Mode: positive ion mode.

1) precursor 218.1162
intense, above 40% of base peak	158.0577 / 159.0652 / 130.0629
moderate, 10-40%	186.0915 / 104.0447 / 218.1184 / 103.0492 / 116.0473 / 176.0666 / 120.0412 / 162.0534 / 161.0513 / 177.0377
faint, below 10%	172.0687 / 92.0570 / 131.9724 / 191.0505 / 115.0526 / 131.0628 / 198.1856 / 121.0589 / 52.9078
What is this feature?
Ion formula probably C13H16NO2+. Some main peaks are unassigned, so the spectrum may be mixed. tR 253 s.

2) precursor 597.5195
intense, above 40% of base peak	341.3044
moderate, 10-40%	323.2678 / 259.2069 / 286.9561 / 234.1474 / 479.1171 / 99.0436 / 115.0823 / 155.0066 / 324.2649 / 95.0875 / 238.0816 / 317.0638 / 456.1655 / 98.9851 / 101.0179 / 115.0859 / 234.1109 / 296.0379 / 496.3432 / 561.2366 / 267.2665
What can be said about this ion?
Small ions: 115.0859 C5H11N2O+. Candidate ion formulas, none certain: C35H69N2O5+ (55% of fragment height). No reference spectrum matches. tR 429 s.

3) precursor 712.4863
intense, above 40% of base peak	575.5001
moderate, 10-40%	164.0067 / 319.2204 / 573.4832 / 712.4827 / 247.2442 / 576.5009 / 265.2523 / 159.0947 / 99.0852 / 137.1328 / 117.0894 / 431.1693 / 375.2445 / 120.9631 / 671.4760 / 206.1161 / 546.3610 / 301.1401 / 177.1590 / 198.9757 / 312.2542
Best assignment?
Ion formula probably C39H71NO8P+. This scan alone may not settle the call. tR 444 s.

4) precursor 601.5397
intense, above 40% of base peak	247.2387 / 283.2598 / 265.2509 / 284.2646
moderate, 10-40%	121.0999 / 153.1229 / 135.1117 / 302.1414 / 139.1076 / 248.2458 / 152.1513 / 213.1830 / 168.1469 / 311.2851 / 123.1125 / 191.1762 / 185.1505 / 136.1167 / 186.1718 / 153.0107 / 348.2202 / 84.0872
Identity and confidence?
Ion formula probably C36H73O6+. Some main peaks are unassigned, so the spectrum may be mixed. tR 456 s.

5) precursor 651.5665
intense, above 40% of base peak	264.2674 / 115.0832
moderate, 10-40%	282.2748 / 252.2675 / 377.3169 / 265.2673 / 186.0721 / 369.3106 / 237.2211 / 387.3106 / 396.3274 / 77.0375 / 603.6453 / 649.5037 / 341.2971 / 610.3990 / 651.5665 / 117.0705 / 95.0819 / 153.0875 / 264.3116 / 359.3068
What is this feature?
Small ions: 117.0705 C9H9+. No formula scored well. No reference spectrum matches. tR 596 s.

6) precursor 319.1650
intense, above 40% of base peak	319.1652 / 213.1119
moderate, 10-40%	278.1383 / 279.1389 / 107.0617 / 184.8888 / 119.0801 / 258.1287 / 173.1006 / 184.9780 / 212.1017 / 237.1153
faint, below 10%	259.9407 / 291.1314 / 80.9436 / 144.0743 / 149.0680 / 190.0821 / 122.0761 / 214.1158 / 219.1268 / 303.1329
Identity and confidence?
Precursor loses C2H4 to 291.1314. Small ions: 119.0801 C4H11N2O2+. No formula scored well. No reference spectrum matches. tR 608 s.

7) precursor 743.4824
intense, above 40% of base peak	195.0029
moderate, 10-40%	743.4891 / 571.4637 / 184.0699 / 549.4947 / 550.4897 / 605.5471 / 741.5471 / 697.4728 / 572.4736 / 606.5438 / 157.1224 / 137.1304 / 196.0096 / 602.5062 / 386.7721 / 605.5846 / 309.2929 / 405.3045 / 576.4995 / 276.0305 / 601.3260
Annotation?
Ion formula probably C38H73NaO10P+. tR 695 s.
Annotated peaks: 157.1224 C9H17O2+ | 697.4728 C37H71NaO8P+ (loss of CH2O2) | 743.4891 precursor

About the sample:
Species named by the depositors: Homo sapiens
Instrument: maXis
Study design: Cultured microbial communities from cystic fibrosis sputum were grown in tubes and sectioned along an oxygen gradient. Tubes were treated with antibiotics (tobramycin) or left untreated, and sections were profiled by LC-MS.
Preparation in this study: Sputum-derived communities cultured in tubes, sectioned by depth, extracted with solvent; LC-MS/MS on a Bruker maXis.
Run details: treatment: untreated; material: sputum culture section
Dataset: 3D WinCF Tubes
Tags: cystic fibrosis
